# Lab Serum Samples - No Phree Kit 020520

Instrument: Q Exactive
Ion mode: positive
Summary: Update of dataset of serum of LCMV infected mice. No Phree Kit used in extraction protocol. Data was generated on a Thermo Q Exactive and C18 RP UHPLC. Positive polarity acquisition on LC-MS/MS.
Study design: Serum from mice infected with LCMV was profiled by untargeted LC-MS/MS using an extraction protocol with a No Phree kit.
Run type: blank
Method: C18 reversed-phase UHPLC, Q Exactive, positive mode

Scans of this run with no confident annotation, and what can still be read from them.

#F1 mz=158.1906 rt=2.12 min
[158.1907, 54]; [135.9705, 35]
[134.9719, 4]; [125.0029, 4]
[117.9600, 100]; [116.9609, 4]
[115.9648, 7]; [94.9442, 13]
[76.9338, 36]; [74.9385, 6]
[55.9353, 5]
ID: Best ion formula, uncertain: C10H24N+. Much of the strong signal is not assigned to this ion.

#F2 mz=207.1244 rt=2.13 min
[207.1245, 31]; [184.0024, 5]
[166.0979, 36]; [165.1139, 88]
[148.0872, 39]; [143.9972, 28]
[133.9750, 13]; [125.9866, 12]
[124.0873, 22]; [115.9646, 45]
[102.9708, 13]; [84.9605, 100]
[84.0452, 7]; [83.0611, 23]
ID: Composition C10H15N4O+; not identified further.

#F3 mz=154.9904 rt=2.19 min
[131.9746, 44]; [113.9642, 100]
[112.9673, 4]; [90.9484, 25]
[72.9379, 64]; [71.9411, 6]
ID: Reads as inorganic or metal-containing ion. (p = 0.80)

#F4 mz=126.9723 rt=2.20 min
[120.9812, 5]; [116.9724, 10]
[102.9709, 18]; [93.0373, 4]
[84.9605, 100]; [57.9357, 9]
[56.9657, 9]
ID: Reads as inorganic or metal-containing ion. (p = 0.80)

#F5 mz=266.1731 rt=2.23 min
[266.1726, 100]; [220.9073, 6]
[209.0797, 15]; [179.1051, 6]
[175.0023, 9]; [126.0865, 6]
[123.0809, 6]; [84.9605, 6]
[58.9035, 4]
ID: Reads as inorganic or metal-containing ion. A better scan would help confirm this. (p = 0.78)

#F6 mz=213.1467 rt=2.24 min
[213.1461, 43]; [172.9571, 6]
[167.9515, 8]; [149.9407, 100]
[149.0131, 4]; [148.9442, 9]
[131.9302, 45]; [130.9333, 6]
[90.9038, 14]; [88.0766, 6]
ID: Reads as inorganic or metal-containing ion. (p = 0.80)

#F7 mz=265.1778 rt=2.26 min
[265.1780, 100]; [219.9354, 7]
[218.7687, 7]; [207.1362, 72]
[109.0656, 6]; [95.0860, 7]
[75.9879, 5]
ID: Fragment formulas: 207.1362 C11H20NaO2+, 95.0860 C7H11+. Best ion formula, uncertain: C14H26NaO3+. (p = 0.73)

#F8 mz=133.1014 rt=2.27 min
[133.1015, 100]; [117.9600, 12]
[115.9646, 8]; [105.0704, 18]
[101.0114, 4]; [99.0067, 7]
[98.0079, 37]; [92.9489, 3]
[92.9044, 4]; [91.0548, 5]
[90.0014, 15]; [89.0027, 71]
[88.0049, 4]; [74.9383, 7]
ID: Peaks explained: 105.0704 C8H9+, 91.0548 C7H7+. Best ion formula, uncertain: C10H13+. Much of the strong signal is not assigned to this ion.
